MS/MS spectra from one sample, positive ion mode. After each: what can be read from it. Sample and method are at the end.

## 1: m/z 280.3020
55.0549|0.47[C4H7+] 57.0706|0.48[C4H9+] 67.0533|0.43[C5H7+] 69.0703|0.84[C5H9+] 72.0824|0.19[C4H10N+] 79.0533|0.30[C6H7+] 81.0690|1.00[C6H9+] 83.0853|0.94[C6H11+] 93.0682|0.37[C7H9+] 95.0853|0.64[C7H11+] 97.1015|0.43[C7H13+] 99.0801|0.25 105.0692|0.20 107.0822|0.19 109.0984|0.26 123.1168|0.28[C9H15+] 133.1003|0.31 135.1139|0.25
Interpretation: C19H38N+; most likely C19H37N as [M+H]+. No structure assigned. Estimated probability 0.79. Retention 1621 s.

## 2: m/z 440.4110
62.0597|0.61[C2H8NO+] 67.0551|0.96[C5H7+] 81.0651|0.08 83.9332|0.04 84.0850|0.10 85.1059|0.40 89.0587|0.08 102.0917|0.11[C5H12NO+] 283.2692|0.53 299.2523|0.05 340.3205|1.00[C21H42NO2+] 440.4051|0.08[C27H54NO3+ precursor]
Interpretation: Ion formula probably C27H54NO3+. Estimated probability 0.73. Retention 1618 s.

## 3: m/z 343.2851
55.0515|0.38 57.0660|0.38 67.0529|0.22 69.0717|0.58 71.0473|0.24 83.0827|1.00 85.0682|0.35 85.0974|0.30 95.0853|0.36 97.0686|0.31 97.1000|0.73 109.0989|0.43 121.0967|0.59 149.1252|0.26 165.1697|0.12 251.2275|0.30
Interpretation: Ion formula probably C20H39O4+. Some main peaks are unassigned, so the spectrum may be mixed. Retention 1629 s.

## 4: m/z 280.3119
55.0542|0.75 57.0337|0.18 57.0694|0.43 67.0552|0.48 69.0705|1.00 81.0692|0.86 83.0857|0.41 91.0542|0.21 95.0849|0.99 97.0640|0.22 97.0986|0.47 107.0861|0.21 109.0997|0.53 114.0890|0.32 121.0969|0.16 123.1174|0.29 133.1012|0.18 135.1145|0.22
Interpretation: Small ions: 69.0705 C5H9+, 67.0552 C5H7+, 57.0694 C4H9+, 57.0337 C3H5O+, 55.0542 C4H7+. No formula scored well. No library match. Retention 1623 s.

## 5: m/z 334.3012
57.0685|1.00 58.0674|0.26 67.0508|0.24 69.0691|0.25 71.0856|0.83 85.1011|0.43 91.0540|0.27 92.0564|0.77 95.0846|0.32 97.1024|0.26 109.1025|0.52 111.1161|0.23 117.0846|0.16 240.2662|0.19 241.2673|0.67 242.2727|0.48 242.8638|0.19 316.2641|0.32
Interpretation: Small ions: 111.1161 C8H15+, 109.1025 C8H13+, 97.1024 C7H13+, 85.1011 C6H13+, 71.0856 C5H11+, 69.0691 C5H9+, 57.0685 C4H9+. No formula scored well. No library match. Retention 1614 s.

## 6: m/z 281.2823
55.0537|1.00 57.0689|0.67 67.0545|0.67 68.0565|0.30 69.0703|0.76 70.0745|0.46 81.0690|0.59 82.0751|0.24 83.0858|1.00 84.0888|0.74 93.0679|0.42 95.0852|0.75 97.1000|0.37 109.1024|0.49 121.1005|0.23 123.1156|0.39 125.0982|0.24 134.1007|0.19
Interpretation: Small ions: 109.1024 C8H13+, 97.1000 C7H13+, 83.0858 C6H11+, 69.0703 C5H9+, 57.0689 C4H9+, 55.0537 C4H7+. No formula scored well. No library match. Retention 1632 s.

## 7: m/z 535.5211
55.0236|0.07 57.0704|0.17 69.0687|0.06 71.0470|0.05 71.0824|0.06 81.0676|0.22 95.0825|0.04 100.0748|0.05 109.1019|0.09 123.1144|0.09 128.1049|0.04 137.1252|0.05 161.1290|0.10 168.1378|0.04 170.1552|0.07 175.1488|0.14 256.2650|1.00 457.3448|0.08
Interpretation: Tentative formulas, best first: C34H67N2O2+ (61% of fragment height). If C34H67N2O2+: assigned ions: 256.2650 C16H34NO+, 175.1488 C13H19+, 170.1552 C10H20NO+, 168.1378 C10H18NO+, 161.1290 C7H17N2O2+, 109.1019 C8H13+, 100.0748 C5H10NO+, 69.0687 C5H9+, 57.0704 C4H9+. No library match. Retention 1633 s.

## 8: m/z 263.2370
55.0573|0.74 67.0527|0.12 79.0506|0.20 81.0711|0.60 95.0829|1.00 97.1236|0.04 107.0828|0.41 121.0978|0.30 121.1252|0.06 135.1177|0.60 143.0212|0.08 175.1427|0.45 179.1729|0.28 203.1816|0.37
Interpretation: C18H31O+; most likely C18H30O as [M+H]+. No structure assigned. Some main peaks are unassigned, so the spectrum may be mixed. Retention 1630 s.

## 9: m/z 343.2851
57.0328|0.08[C3H5O+] 57.0714|0.22[C4H9+] 67.0562|0.63[C5H7+] 69.0669|0.38 81.0823|0.50 84.0079|0.08 93.0654|0.26 97.0627|0.36 97.1004|0.99[C7H13+] 107.0854|1.00[C8H11+] 109.0995|0.59[C8H13+] 121.0957|0.25 139.1137|0.16[C9H15O+] 149.1345|0.22[C11H17+] 177.1600|0.10 325.2725|0.06[C20H37O3+ loss of H2O]
Interpretation: Tentatively the lipid MG 17:1 (C20H38O4, [M+H]+). Estimated probability 0.53. Retention 1627 s.

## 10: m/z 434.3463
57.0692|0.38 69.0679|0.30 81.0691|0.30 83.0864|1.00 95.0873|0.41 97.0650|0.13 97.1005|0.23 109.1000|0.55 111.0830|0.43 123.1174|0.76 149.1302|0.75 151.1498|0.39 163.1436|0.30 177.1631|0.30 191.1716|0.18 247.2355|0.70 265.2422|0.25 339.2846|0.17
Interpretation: Small ions: 151.1498 C11H19+, 97.1005 C7H13+, 95.0873 C7H11+, 83.0864 C6H11+, 57.0692 C4H9+. No formula scored well. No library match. Retention 1620 s.

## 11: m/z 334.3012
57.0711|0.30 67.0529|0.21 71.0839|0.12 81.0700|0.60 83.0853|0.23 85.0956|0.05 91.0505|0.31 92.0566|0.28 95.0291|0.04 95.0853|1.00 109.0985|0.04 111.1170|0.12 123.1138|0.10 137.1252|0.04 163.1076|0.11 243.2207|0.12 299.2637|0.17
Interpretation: Losses from the precursor: H2O + NH3 to 299.2637. Small ions: 111.1170 C8H15+, 83.0853 C6H11+, 71.0839 C5H11+, 57.0711 C4H9+. No formula scored well. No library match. Retention 1613 s.

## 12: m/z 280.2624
53.0380|0.47[C4H5+] 57.0712|0.35[C4H9+] 67.0542|0.72[C5H7+] 69.0694|0.61[C5H9+] 79.0555|0.15[C6H7+] 85.0611|0.41 86.0540|0.15 93.0661|0.23 95.0877|1.00 97.0635|0.16[C6H9O+] 97.1014|0.46[C7H13+] 109.1005|0.89[C8H13+] 123.1156|0.57[C9H15+] 133.1034|0.13 136.1201|0.17 147.1116|0.30 148.1151|0.20 149.1327|0.16[C11H17+]
Interpretation: Ion formula probably C18H34NO+. Estimated probability 0.72. Retention 1610 s.

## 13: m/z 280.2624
67.0548|0.49[C5H7+] 69.0715|0.92[C5H9+] 81.0700|1.00[C6H9+] 83.0834|0.37 85.1009|0.30[C6H13+] 86.0611|0.17[C4H8NO+] 91.0530|0.21[C7H7+] 93.0711|0.33[C7H9+] 95.0855|0.43[C7H11+] 97.0995|0.43[C7H13+] 107.0859|0.54[C8H11+] 111.0771|0.42 121.0993|0.43 133.1099|0.23 165.1216|0.15 165.1613|0.23 195.1762|0.28[C13H23O+ loss of C5H11N] 245.2145|0.17
Interpretation: Ion formula probably C18H34NO+. Estimated probability 0.87. Retention 1611 s.

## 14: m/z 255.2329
55.0537|0.24[C4H7+] 57.0687|0.34[C4H9+] 67.0539|0.23[C5H7+] 69.0686|1.00[C5H9+] 81.0689|0.19[C6H9+] 93.0694|0.71[C7H9+] 107.0809|0.17 135.1176|0.45[C10H15+] 149.1324|0.10
Interpretation: Tentatively the lipid FA 16:1 (C16H30O2, [M+H]+). Estimated probability 0.57. Retention 1628 s.

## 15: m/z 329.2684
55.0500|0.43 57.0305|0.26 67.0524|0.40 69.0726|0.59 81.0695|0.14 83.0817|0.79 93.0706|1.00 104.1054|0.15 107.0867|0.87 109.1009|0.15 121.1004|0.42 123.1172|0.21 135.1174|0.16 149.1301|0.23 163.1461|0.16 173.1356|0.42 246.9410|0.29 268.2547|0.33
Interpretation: Likely the lipid MG 16:1 (C19H36O4, [M+H]+). Some main peaks are unassigned, so the spectrum may be mixed. Retention 1610 s.

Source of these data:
Species: Streptomyces sp.
Instrument: 6530A Q-TOF LC/MS
Latitude and longitude as deposited: 26.59 N, 102.03 W
Strain: CC228A
Title: Mexican Actinobacterial Isolates
